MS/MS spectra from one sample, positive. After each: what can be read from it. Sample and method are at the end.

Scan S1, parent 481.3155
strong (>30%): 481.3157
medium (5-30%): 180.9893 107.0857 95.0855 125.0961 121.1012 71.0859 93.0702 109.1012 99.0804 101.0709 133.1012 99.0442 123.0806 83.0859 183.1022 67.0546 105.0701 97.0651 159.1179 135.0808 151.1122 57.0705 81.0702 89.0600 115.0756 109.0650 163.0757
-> Ion formula probably C27H45O7+. A better scan would help confirm this. Estimated probability 0.89. It comes off at 4.0 min.
Fragment ions: 481.3157 = C27H45O7+ (precursor); 183.1022 = C10H15O3+; 163.0757 = C10H11O2+; 159.1179 = C12H15+; 151.1122 = C10H15O+; 135.0808 = C9H11O+; 133.1012 = C10H13+; 125.0961 = C8H13O+; 123.0806 = C8H11O+; 121.1012 = C9H13+; 115.0756 = C6H11O2+; 109.1012 = C8H13+; 109.0650 = C7H9O+; 107.0857 = C8H11+; 105.0701 = C8H9+; 99.0804 = C6H11O+; 99.0442 = C5H7O2+; 97.0651 = C6H9O+; 95.0855 = C7H11+; 93.0702 = C7H9+; 83.0859 = C6H11+; 81.0702 = C6H9+; 71.0859 = C5H11+; 67.0546 = C5H7+; 57.0705 = C4H9+

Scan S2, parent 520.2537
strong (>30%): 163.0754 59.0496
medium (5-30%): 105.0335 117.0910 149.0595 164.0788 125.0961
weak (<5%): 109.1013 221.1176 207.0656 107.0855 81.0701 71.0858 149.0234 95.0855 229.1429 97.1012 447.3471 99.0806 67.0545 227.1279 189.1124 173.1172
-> Ion C27H38NO9+, likely [M+NH4]+ of C27H34O9; structure open. Class: Benzene and substituted derivatives. A better scan would help confirm this. Estimated probability 0.85. It comes off at 4.0 min.
Fragment ions: 221.1176 = C13H17O3+; 207.0656 = C11H11O4+; 163.0754 = C10H11O2+; 149.0595 = C9H9O2+; 149.0234 = C8H5O3+; 125.0961 = C8H13O+; 117.0910 = C6H13O2+; 109.1013 = C8H13+; 107.0855 = C8H11+; 105.0335 = C7H5O+; 81.0701 = C6H9+; 71.0858 = C5H11+; 59.0496 = C3H7O+

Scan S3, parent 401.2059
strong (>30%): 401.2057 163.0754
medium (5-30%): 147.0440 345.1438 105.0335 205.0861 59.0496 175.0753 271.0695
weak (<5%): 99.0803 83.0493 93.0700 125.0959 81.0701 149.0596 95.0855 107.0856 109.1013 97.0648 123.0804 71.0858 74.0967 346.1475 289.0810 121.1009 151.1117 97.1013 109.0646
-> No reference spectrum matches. Candidate ion formulas, none certain: C22H29N2O5+ (96% of fragment height). Precursor loses C4H8 to 345.1438. Fragments with one fitting formula: 121.1009 C9H13+, 109.1013 C8H13+, 107.0856 C8H11+, 97.1013 C7H13+, 95.0855 C7H11+, 93.0700 C7H9+, 81.0701 C6H9+, 74.0967 C4H12N+, 71.0858 C5H11+, 59.0496 C3H7O+. It comes off at 4.0 min.

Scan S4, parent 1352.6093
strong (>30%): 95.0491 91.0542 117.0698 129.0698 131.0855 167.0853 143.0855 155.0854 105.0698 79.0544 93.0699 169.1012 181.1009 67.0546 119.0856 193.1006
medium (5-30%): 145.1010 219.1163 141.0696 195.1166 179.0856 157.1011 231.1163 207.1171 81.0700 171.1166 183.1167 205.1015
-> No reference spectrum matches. Formula: undetermined. Fragments with one fitting formula: 171.1166 C13H15+, 169.1012 C13H13+, 157.1011 C12H13+, 155.0854 C12H11+, 145.1010 C11H13+, 143.0855 C11H11+, 141.0696 C11H9+, 131.0855 C10H11+, 129.0698 C10H9+, 119.0856 C9H11+, 117.0698 C9H9+, 105.0698 C8H9+, 93.0699 C7H9+, 91.0542 C7H7+, 81.0700 C6H9+, 79.0544 C6H7+, 67.0546 C5H7+. Often a marker: 91.0542 (benzyl or tropylium); isomers are possible. It comes off at 4.0 min.

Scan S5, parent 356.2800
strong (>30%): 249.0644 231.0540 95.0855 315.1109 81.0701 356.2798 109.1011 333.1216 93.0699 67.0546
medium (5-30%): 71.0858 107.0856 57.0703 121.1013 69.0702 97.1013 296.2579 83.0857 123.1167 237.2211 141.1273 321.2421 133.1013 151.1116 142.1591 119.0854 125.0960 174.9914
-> The ion is C20H38NO4+. Estimated probability 0.96. It comes off at 4.0 min.
Fragment ions: 356.2798 = C20H38NO4+ (precursor); 321.2421 = C20H33O3+ (H2O + NH3 lost); 296.2579 = C18H34NO2+ (C2H4O2 lost); 237.2211 = C16H29O+ (C4H9NO3 lost); 151.1116 = C10H15O+; 142.1591 = C9H20N+; 141.1273 = C9H17O+; 133.1013 = C10H13+; 125.0960 = C8H13O+; 123.1167 = C9H15+; 121.1013 = C9H13+; 119.0854 = C9H11+; 109.1011 = C8H13+; 107.0856 = C8H11+; 97.1013 = C7H13+; 95.0855 = C7H11+; 93.0699 = C7H9+; 83.0857 = C6H11+; 81.0701 = C6H9+; 71.0858 = C5H11+; 69.0702 = C5H9+; 67.0546 = C5H7+; 57.0703 = C4H9+

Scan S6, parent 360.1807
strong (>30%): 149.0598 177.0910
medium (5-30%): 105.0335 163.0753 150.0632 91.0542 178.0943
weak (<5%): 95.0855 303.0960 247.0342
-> Ion C20H26NO5+, likely [M+NH4]+ of C20H22O5; structure open. Estimated probability 0.87. It comes off at 4.0 min.
Possible structures for C20H22O5 [M+NH4]+ (probability): 5% Di(propylene glycol) dibenzoate, CC(COCC(C)OC(=O)c1ccccc1)OC(=O)c1ccccc1; 5% O=C(CCc1ccccc1)OCCOCCOC(=O)c1ccccc1 (in silico); 90% not listed
Fragment ions: 177.0910 = C11H13O2+ (C9H13NO3 lost); 163.0753 = C10H11O2+ (C10H15NO3 lost); 149.0598 = C9H9O2+; 105.0335 = C7H5O+; 95.0855 = C7H11+; 91.0542 = C7H7+

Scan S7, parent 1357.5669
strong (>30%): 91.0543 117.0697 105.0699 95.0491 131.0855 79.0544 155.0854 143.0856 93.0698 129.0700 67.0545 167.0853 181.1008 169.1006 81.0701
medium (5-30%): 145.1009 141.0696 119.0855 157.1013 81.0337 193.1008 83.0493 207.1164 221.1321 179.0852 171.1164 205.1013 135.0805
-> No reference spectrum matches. Formula: undetermined. Fragments with one fitting formula: 171.1164 C13H15+, 169.1006 C13H13+, 157.1013 C12H13+, 155.0854 C12H11+, 145.1009 C11H13+, 143.0856 C11H11+, 141.0696 C11H9+, 131.0855 C10H11+, 129.0700 C10H9+, 119.0855 C9H11+, 117.0697 C9H9+, 105.0699 C8H9+, 93.0698 C7H9+, 91.0543 C7H7+, 83.0493 C5H7O+, 81.0701 C6H9+, 79.0544 C6H7+, 67.0545 C5H7+. Often a marker: 91.0543 (benzyl or tropylium); isomers are possible. It comes off at 4.0 min.

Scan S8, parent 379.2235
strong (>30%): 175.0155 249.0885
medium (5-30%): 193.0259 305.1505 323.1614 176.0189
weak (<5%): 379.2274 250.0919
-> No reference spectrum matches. Candidate ion formulas, none certain: C18H36O6P+ (79% of fragment height). It comes off at 4.0 min.

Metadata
Organism: Homo sapiens
Instrument: Q Exactive
Extract: ethanol-water (9:1)
Material: oral cavity swab
Time: day 3
Method: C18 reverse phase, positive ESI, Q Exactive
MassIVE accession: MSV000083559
